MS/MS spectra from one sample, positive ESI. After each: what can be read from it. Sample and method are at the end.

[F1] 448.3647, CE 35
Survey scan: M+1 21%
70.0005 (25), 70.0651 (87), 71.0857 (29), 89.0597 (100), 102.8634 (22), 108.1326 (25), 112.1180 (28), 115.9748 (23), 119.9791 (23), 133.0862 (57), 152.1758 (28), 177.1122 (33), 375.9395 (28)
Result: Fragments with one fitting formula: 89.0597 C4H9O2+, 71.0857 C5H11+, 70.0651 C4H8N+. Ranked ion formulas (unconfirmed): C24H50NO6+ (49% of fragment height). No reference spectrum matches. Elutes at 2.6 min.

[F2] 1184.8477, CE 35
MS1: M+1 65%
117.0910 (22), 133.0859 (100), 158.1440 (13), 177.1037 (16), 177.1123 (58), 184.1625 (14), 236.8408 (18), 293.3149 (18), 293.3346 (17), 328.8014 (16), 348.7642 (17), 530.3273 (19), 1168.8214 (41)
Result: Fragments with one fitting formula: 117.0910 C6H13O2+. No formula scored well. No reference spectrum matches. Elutes at 2.6 min.

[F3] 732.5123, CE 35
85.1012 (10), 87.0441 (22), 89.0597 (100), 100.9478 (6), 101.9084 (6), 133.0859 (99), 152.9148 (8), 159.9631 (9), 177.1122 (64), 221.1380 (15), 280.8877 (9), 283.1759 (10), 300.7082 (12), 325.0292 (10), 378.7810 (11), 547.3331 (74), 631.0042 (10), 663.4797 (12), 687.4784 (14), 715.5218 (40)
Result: Fragments with one fitting formula: 89.0597 C4H9O2+, 87.0441 C4H7O2+, 85.1012 C6H13+. Ranked ion formulas (unconfirmed): C35H74NO14+ (64% of fragment height). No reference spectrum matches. Elutes at 2.6 min.

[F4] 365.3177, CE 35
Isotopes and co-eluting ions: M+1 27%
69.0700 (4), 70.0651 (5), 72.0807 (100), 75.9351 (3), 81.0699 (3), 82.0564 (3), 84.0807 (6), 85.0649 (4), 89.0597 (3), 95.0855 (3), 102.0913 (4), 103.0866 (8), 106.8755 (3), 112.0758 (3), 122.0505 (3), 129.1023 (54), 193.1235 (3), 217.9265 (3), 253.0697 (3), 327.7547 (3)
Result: Fragments with one fitting formula: 129.1023 C6H13N2O+, 103.0866 C4H11N2O+, 84.0807 C5H10N+, 72.0807 C4H10N+, 70.0651 C4H8N+. Ranked ion formulas (unconfirmed): C22H41N2O2+ (74% of fragment height). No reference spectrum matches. Elutes at 2.6 min.

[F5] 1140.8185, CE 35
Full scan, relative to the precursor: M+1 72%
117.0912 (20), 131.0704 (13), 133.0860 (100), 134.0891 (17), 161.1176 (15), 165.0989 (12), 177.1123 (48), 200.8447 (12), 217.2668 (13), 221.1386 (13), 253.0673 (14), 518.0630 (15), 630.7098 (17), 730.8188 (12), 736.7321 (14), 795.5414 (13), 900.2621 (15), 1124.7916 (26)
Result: Tentative composition C56H118NO21+. A better scan would help confirm this. Confidence 0.71. Elutes at 2.7 min.
Fragment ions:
  117.0912 C6H13O2+
  131.0704 C6H11O3+
  161.1176 C8H17O3+
  177.1123 C8H17O4+
  221.1386 C10H21O5+
  1124.7916 C55H114NO21+ loss of CH4

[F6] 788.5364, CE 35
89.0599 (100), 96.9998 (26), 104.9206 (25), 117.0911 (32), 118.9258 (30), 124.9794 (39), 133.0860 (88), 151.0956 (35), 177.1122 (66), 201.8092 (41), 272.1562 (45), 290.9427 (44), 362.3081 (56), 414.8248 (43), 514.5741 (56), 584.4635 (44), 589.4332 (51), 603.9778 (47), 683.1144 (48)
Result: Composition C38H78NO15+; not identified further. A better scan would help confirm this. Elutes at 2.7 min.

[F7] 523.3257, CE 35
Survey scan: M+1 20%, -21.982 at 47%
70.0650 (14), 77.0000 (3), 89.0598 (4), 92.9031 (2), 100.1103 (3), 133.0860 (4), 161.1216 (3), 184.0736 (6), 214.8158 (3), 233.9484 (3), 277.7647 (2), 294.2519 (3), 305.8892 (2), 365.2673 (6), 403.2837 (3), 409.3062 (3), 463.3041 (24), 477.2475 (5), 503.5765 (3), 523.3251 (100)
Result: Neutral losses: C2H4O2 to 463.3041. Fragments with one fitting formula: 89.0598 C4H9O2+, 70.0650 C4H8N+. No formula scored well. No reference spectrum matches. Elutes at 2.7 min.

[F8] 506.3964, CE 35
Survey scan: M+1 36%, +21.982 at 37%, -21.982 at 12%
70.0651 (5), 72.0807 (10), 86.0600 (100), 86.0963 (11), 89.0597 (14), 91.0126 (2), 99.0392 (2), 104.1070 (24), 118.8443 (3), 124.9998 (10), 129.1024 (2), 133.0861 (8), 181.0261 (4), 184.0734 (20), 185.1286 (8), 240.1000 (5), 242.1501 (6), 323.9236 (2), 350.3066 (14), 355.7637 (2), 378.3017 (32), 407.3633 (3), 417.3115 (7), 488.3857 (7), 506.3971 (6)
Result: Ranked ion formulas (unconfirmed): C29H52N3O4+ (86% of fragment height). If right, neutral C29H51N3O4, [M+H]+. Under C29H52N3O4+: main product ions: 488.3857 C29H50N3O3+, 417.3115 C25H41N2O3+, 378.3017 C23H40NO3+, 350.3066 C22H40NO2+, 242.1501 C11H20N3O3+, 185.1286 C9H17N2O2+, 104.1070 C5H14NO+, 86.0963 C5H12N+, 86.0600 C4H8NO+, 72.0807 C4H10N+, 70.0651 C4H8N+. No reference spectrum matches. Elutes at 2.7 min.

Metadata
Source: Homo sapiens
Acquired on: Obitrap ID-X Tribrid
Material: tibial bone
Decomposition stage: Fresh
Method: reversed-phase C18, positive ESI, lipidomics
Time: 2-10 days (fresh, pre-placement)
Clinical group: deceased body donor
Title: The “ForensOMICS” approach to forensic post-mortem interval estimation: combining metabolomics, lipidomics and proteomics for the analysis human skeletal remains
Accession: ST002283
